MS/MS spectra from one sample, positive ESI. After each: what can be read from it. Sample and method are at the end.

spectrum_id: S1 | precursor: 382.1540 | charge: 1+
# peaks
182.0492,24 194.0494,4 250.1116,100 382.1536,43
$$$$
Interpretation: Precursor loses C5H8O4 to 250.1116. Tentatively CSc1nc(NCC=C(C)C)c2ncn(C3OC(CO)C(O)C3O)c2n1 or a related isomer (C16H23N5O4S, [M+H]+). It comes off at 9.3 min.
Possible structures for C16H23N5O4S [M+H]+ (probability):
- 0.43 CSc1nc(NCC=C(C)C)c2ncn(C3OC(CO)C(O)C3O)c2n1
- 0.57 other

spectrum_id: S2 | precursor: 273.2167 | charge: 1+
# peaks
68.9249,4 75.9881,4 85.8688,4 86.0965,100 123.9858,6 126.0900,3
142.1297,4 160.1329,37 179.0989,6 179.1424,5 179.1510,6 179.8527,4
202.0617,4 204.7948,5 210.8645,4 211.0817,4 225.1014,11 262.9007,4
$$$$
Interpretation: Assigned ions: 160.1329 C8H18NO2+, 86.0965 C5H12N+. Likely formula C14H28N2O3 ([M+H]+, ion C14H29N2O3+). It comes off at 9.4 min.

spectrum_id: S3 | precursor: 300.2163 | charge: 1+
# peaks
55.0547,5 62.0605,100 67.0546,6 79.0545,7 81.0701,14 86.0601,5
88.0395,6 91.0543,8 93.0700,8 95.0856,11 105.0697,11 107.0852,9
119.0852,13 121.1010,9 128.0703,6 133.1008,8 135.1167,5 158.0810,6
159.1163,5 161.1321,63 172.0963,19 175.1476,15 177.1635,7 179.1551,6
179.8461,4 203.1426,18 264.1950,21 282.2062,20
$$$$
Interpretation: Precursor loses H2O to 282.2062, 2 H2O to 264.1950. Likely formula C16H29NO4 ([M+H]+, ion C16H30NO4+). It comes off at 9.4 min.

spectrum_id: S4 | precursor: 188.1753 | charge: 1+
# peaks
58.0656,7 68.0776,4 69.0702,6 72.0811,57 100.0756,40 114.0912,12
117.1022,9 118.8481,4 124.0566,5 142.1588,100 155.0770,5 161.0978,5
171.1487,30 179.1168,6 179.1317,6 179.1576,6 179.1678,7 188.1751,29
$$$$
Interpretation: Precursor loses NH3 to 171.1487. Likely formula C9H21N3O ([M+H]+, ion C9H22N3O+). It comes off at 9.5 min.
Possible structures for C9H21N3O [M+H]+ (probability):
- 0.39 N1-Acetylspermidine, CC(=O)NCCCNCCCCN
- 0.04 5-amino-N-(4-aminobutyl)pentanamide, NCCCCNC(=O)CCCCN
- 0.03 N-(4-aminobutyl)-3-(dimethylamino)propanamide, CN(C)CCC(=O)NCCCCN (in silico)
- 0.03 N8-Acetylspermidine, CC(=O)NCCCCNCCCN
- 0.51 other

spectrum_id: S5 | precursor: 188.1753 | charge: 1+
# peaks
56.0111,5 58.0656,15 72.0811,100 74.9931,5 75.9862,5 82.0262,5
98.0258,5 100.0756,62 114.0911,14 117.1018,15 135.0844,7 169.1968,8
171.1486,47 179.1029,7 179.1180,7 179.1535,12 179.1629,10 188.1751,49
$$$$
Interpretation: Precursor loses NH3 to 171.1486. Tentatively N1-Acetylspermidine, CC(=O)NCCCNCCCCN or a related isomer (C9H21N3O, [M+H]+). Likely class: Carboximidic acids and derivatives. It comes off at 9.6 min.
Possible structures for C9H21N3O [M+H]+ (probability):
- 0.34 N1-Acetylspermidine, CC(=O)NCCCNCCCCN
- 0.66 other

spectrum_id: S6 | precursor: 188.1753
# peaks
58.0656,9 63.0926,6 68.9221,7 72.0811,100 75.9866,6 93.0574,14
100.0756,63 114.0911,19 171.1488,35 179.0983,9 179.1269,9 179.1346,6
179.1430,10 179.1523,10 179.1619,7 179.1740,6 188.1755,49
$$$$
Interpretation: Precursor loses NH3 to 171.1488. Tentatively N1-Acetylspermidine, CC(=O)NCCCNCCCCN or a related isomer (C9H21N3O, [M+H]+). Likely class: Carboximidic acids and derivatives. It comes off at 9.8 min.
Possible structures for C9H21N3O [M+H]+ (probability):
- 0.34 N1-Acetylspermidine, CC(=O)NCCCNCCCCN
- 0.66 other

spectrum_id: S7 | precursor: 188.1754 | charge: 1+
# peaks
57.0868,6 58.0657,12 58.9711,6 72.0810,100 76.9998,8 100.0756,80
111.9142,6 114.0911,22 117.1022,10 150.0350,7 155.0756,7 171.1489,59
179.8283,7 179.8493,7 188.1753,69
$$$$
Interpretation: Precursor loses NH3 to 171.1489. Peaks explained: 100.0756 C5H10NO+, 72.0810 C4H10N+. Likely N8-Acetylspermidine, CC(=O)NCCCCNCCCN or a close isomer (C9H21N3O, [M+H]+). It comes off at 9.8 min.
Possible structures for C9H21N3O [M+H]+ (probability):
- 0.30 N1-Acetylspermidine, CC(=O)NCCCNCCCCN
- 0.06 N8-Acetylspermidine, CC(=O)NCCCCNCCCN
- 0.64 other

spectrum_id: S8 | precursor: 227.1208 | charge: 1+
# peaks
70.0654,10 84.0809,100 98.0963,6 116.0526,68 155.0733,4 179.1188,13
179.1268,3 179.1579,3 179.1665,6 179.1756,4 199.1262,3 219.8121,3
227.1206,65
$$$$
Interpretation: Precursor loses CH4S to 179.1188. Fragment formulas: 116.0526 C5H10NS+, 98.0963 C6H12N+, 84.0809 C5H10N+, 70.0654 C4H8N+. Likely formula C11H18N2OS ([M+H]+, ion C11H19N2OS+). It comes off at 9.8 min.

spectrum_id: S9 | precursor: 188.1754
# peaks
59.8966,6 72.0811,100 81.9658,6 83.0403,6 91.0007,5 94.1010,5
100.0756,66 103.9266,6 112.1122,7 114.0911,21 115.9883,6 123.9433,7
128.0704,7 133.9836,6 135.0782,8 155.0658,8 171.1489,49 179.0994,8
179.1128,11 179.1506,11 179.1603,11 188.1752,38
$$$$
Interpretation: Precursor loses NH3 to 171.1489. Tentatively N8-Acetylspermidine, CC(=O)NCCCCNCCCN or a related isomer (C9H21N3O, [M+H]+). A better scan would help confirm this. It comes off at 9.9 min.
Possible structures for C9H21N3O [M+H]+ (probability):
- 0.30 N1-Acetylspermidine, CC(=O)NCCCNCCCCN
- 0.06 N8-Acetylspermidine, CC(=O)NCCCCNCCCN
- 0.64 other

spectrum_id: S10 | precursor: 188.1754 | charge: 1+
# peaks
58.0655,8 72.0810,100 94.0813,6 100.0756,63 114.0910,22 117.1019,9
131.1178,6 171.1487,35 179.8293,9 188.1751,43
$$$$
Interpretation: Precursor loses NH3 to 171.1487. Fragments: 171.1487 C9H19N2O+, 117.1019 C5H13N2O+, 114.0910 C6H12NO+, 100.0756 C5H10NO+, 72.0810 C4H10N+, 58.0655 C3H8N+. Likely N8-Acetylspermidine, CC(=O)NCCCCNCCCN or a close isomer (C9H21N3O, [M+H]+). It comes off at 9.9 min.
Possible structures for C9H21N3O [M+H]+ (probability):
- 0.30 N1-Acetylspermidine, CC(=O)NCCCNCCCCN
- 0.06 N8-Acetylspermidine, CC(=O)NCCCCNCCCN
- 0.64 other

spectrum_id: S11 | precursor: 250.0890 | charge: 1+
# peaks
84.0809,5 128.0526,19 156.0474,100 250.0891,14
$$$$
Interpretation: Small ions: 84.0809 C5H10N+. Candidate ion formulas, none certain: C13H16NO2S+, score 0.89. Top candidate: [M+H]+ of C13H15NO2S. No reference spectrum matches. It comes off at 10.0 min.

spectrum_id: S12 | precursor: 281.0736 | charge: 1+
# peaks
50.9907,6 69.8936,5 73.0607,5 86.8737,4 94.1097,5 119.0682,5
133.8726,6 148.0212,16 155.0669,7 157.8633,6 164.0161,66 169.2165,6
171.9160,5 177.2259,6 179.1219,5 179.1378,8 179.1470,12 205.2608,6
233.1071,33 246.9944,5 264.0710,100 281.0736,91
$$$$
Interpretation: Candidate ion formulas, none certain: C16H13N2OS+, score 0.71. Top candidate: [M+H]+ of C16H12N2OS. Under C16H13N2OS+: fragment formulas: 233.1071 C16H13N2+, 164.0161 C8H6NOS+, 148.0212 C8H6NS+, 50.9907 H3OS+. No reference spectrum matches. It comes off at 10.1 min.

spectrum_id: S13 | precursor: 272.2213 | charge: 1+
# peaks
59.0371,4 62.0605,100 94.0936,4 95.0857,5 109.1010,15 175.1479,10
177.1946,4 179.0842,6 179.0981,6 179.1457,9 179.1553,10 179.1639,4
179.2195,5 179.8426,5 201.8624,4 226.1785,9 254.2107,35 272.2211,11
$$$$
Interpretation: Precursor loses H2O to 254.2107. Likely formula C15H29NO3 ([M+H]+, ion C15H30NO3+). It comes off at 10.1 min.
Possible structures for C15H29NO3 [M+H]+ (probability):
- 0.14 CC(=O)CCCCCCCCCCC(=O)NCCO (in silico)
- 0.86 other

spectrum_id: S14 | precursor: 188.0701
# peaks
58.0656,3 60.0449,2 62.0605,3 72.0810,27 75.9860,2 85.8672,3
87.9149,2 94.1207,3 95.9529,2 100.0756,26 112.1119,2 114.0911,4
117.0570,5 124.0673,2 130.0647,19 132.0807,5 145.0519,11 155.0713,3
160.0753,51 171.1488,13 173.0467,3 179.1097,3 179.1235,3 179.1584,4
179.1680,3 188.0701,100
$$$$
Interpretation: Precursor loses CO to 160.0753. Ion formula probably C11H10NO2+. It comes off at 10.1 min.

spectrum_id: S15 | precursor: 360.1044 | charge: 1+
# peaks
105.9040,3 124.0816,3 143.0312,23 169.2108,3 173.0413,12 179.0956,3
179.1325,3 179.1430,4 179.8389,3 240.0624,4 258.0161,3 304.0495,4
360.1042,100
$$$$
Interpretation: Ion formula probably C16H19NNaO7+. A better scan would help confirm this. It comes off at 10.1 min.

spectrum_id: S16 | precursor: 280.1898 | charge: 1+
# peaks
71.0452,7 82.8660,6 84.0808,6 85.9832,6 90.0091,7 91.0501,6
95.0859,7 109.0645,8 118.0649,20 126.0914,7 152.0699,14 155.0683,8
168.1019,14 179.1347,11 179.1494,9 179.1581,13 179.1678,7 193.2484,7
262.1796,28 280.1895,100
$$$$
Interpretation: Precursor loses H2O to 262.1796. Ion formula probably C16H26NO3+. It comes off at 10.1 min.

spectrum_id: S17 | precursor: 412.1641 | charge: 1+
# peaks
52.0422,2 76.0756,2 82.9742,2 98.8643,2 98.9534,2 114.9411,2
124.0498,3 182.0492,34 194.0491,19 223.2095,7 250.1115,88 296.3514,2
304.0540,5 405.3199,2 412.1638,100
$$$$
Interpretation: Precursor loses C6H10O5 to 250.1115. Likely formula C17H25N5O5S ([M+H]+, ion C17H26N5O5S+). It comes off at 10.1 min.
Possible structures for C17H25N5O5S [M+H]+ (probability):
- 0.21 CSc1nc(NCC=C(C)C)c2ncn(C3OC(CO)C(O)C(O)C3O)c2n1 (in silico)
- 0.79 other

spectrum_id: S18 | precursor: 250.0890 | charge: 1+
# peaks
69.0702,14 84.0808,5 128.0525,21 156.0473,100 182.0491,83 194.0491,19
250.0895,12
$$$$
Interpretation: Small ions: 84.0808 C5H10N+, 69.0702 C5H9+. Formula: undetermined. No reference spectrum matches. It comes off at 10.1 min.

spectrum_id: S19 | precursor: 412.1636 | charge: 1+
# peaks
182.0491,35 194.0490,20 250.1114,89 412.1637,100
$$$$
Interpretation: Precursor loses C6H10O5 to 250.1114. Likely formula C17H25N5O5S ([M+H]+, ion C17H26N5O5S+). It comes off at 10.2 min.
Possible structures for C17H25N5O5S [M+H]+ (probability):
- 0.21 CSc1nc(NCC=C(C)C)c2ncn(C3OC(CO)C(O)C(O)C3O)c2n1 (in silico)
- 0.79 other

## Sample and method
Method: positive ionization, MS/MS, C18 HPLC-HRMS
Run type: pooled QC
Title: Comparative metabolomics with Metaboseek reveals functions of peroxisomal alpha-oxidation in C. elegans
Keywords: metabolomics, C. elegans, alpha-oxidation, beta-oxidation, peroxisome, comparative
MassIVE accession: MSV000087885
